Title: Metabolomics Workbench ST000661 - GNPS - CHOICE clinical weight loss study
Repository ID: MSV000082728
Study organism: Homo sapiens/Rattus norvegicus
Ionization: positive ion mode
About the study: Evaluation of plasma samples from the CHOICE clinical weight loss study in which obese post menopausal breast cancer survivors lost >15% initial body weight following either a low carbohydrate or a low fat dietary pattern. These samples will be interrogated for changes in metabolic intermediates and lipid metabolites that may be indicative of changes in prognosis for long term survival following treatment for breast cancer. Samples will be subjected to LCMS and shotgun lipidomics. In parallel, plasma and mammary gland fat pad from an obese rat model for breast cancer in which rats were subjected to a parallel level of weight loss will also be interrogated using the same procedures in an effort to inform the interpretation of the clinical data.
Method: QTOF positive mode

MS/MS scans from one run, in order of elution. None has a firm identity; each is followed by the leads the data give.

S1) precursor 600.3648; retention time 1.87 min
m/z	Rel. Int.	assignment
600.363	100	C31H55NO8P+ precursor
184.074	70	C5H15NO4P+
320.200	15
319.194	12	C22H25NO+•
540.222	5
319.207	3
ID: Ion formula probably C31H55NO8P+. A better scan would help confirm this.

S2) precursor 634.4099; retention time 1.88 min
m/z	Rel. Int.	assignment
634.408	100	C32H61NO9P+ precursor
184.073	31	C5H15NO4P+
299.141	2	C15H24O4P+
554.461	1
ID: A weak lead: PC 24:2;O, C32H60NO9P, [M+H]+.

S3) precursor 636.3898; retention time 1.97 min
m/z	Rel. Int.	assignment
636.389	100	C31H59NO10P+ precursor
184.073	35	C5H15NO4P+
618.015	11
441.992	8
617.998	3
619.289	2
576.331	2	C28H51NO9P+ loss of C3H8O
371.869	1
339.880	1
ID: Likely formula C31H58NO10P ([M+H]+, ion C31H59NO10P+). Likely class: Glycerophospholipids. A better scan would help confirm this.

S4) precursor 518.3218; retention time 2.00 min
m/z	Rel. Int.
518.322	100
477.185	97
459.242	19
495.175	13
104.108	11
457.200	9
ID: Ion formula probably C24H50NNaO7P+. Some main peaks are unassigned, so the spectrum may be mixed.

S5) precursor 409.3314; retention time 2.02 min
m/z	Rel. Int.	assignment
409.332	100	C25H45O4+ precursor
177.091	23	C11H13O2+
165.091	22	C10H13O2+
151.075	19	C9H11O2+
279.195	11	C17H27O3+
191.108	11
373.312	10	C25H41O2+ loss of 2 H2O
179.107	10	C11H15O2+
335.255	10
163.076	9	C10H11O2+
57.075	9
71.088	9
307.228	9	C19H31O3+
391.322	9	C25H43O3+ loss of H2O
265.182	9
321.244	8	C20H33O3+ loss of C5H12O
237.149	8	C14H21O3+
219.140	7
ID: Ion formula probably C25H45O4+. A better scan would help confirm this.

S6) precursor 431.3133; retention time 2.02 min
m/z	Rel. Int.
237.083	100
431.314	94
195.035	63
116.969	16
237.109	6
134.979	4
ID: Ion formula probably C25H44NaO4+. Another ion of the same compound would help confirm this. Some main peaks are unassigned, so the spectrum may be mixed.

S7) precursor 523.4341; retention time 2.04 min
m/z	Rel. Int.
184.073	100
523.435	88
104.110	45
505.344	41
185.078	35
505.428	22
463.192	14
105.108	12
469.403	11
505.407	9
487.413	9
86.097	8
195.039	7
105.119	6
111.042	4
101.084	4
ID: Neutral losses: 3 H2O to 469.403. By mass alone: 86.097 C5H12N+. No confident formula. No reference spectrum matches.

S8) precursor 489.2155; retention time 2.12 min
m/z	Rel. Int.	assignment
377.092	100	C15H23O7P2+
489.217	52	C23H39O7P2+ precursor
321.029	44	C11H15O7P2+
433.154	42	C19H31O7P2+ loss of C4H8
147.020	18	C5H8O3P+
175.014	5
ID: Ion formula probably C23H39O7P2+. Another ion of the same compound would help confirm this.
